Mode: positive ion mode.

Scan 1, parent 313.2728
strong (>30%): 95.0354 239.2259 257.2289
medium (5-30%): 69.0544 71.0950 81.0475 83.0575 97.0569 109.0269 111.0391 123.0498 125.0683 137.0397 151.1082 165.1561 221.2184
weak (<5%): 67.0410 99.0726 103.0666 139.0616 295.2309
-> Tentative composition C19H37O3+. A better scan would help confirm this. Much of the strong signal is not assigned to this ion. Retention time: 3801 s.

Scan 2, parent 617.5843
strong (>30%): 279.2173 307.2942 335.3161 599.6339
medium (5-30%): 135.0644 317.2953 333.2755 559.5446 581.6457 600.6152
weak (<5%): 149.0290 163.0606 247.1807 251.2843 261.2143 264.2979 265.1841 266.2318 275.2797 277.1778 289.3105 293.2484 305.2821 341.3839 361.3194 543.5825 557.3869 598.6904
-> Tentative composition C41H77O3+. A better scan would help confirm this. Much of the strong signal is not assigned to this ion. Retention time: 3789 s.

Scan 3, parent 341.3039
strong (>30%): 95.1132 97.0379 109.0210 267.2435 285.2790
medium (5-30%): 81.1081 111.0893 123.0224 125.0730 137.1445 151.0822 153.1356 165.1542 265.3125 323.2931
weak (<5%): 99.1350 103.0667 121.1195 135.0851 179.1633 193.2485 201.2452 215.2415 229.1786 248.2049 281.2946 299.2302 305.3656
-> The ion is C21H41O3+. Retention time: 3829 s.

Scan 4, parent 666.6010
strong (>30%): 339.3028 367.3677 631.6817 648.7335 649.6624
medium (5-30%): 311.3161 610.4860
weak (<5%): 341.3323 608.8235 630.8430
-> The ion is C41H80NO5+. A better scan would help confirm this. Much of the strong signal is not assigned to this ion. Retention time: 3828 s.

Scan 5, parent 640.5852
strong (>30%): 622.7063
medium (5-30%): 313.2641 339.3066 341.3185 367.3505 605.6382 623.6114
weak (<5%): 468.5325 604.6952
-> Tentative composition C39H78NO5+. Much of the strong signal is not assigned to this ion. Retention time: 3810 s.

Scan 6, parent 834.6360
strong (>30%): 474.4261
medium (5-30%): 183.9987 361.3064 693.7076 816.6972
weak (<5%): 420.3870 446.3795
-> Tentative composition C49H89NO7P+. Retention time: 3799 s.

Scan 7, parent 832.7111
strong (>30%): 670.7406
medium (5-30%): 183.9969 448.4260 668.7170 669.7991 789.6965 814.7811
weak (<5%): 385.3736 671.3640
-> Tentative composition C48H96NO9+. What was isolated is the M+2 isotope of that ion. Retention time: 3813 s.

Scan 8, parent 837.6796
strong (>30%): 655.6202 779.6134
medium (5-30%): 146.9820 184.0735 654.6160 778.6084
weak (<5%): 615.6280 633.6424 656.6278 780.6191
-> The ion is C47H95N2NaO6P+. Retention time: 3822 s.
Assigned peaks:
778.6084 = C44H86NNaO6P+
146.9820 = C2H5NaO4P+

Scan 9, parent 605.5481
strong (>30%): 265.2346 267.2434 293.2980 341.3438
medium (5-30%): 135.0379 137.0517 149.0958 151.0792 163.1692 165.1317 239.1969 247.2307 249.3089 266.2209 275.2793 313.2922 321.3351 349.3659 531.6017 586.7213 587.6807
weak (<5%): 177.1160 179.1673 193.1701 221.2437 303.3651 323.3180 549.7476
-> The ion is C39H73O4+. A better scan would help confirm this. Retention time: 3813 s.

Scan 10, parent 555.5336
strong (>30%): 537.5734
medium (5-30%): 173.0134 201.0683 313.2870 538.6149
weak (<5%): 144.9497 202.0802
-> Tentative composition C35H71O4+. A better scan would help confirm this. Retention time: 3806 s.

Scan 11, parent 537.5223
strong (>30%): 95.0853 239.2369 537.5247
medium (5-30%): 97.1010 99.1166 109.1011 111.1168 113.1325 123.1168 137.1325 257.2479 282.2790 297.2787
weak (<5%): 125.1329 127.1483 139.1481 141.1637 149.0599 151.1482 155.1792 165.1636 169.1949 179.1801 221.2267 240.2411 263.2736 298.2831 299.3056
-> Tentative composition C35H69O3+. Another ion of the same compound would help confirm this. Retention time: 3804 s.
Assigned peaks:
537.5247 = precursor
297.2787 = C19H37O2+
263.2736 = C19H35+
257.2479 = C16H33O2+
239.2369 = C16H31O+
221.2267 = C16H29+
169.1949 = C12H25+
165.1636 = C12H21+
155.1792 = C11H23+
151.1482 = C11H19+
141.1637 = C10H21+
137.1325 = C10H17+
127.1483 = C9H19+
125.1329 = C9H17+
123.1168 = C9H15+
113.1325 = C8H17+
111.1168 = C8H15+
109.1011 = C8H13+
99.1166 = C7H15+
97.1010 = C7H13+
95.0853 = C7H11+

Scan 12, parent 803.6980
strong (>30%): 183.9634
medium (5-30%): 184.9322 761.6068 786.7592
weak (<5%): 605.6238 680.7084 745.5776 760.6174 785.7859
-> The ion is C46H96N2O6P+. A better scan would help confirm this. Much of the strong signal is not assigned to this ion. Retention time: 3793 s.

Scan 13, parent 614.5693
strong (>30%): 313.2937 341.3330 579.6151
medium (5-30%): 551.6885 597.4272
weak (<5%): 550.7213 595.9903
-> Tentative composition C37H76NO5+. A better scan would help confirm this. Much of the strong signal is not assigned to this ion. Retention time: 3804 s.

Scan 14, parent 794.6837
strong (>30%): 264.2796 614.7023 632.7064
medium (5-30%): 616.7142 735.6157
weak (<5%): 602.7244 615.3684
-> The ion is C48H92NO7+. A better scan would help confirm this. Much of the strong signal is not assigned to this ion. Retention time: 3814 s.

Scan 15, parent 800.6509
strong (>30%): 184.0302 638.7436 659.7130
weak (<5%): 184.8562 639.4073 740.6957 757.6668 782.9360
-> Tentative composition C46H91NO7P+. A better scan would help confirm this. Much of the strong signal is not assigned to this ion. Retention time: 3786 s.

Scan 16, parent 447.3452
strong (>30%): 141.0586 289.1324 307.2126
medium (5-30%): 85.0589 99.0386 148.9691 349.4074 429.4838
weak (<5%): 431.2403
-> Tentative composition C28H47O4+. A better scan would help confirm this. Much of the strong signal is not assigned to this ion. Retention time: 3787 s.

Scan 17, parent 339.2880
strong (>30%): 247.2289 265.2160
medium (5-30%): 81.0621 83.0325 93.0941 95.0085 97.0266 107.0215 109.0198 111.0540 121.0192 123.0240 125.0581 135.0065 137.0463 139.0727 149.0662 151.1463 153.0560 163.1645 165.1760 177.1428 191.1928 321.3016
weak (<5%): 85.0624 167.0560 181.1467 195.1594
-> Tentative composition C21H39O3+. A better scan would help confirm this. Retention time: 3821 s.

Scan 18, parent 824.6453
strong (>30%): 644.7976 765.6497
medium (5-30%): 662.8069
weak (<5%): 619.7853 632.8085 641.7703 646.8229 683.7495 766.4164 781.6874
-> Tentative composition C46H92NNaO7P+. A better scan would help confirm this. Retention time: 3826 s.
Assigned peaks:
765.6497 = C45H91NaO5P+

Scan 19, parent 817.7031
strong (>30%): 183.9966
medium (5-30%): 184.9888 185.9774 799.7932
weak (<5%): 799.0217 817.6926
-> Tentative composition C47H96N2O6P+. What was isolated is the M+2 isotope of that ion. Retention time: 3821 s.

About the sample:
Organism: Homo sapiens
Acquired on: LTQ Orbitrap Velos
Study design: Human Calu-3 2B4 lung cells were mock-treated or infected with MERS-CoV variants (icMERS, RFP-reporter, and deletion mutants delta16, delta35, delta4b) and sampled over a time course. Lipid extracts were analysed to study the host lipidome response to infection.
Method: lipidomics, positive mode
Material: Calu-3 2B4 cells
Treatment: mock infection
Time: 24 hours
Dataset: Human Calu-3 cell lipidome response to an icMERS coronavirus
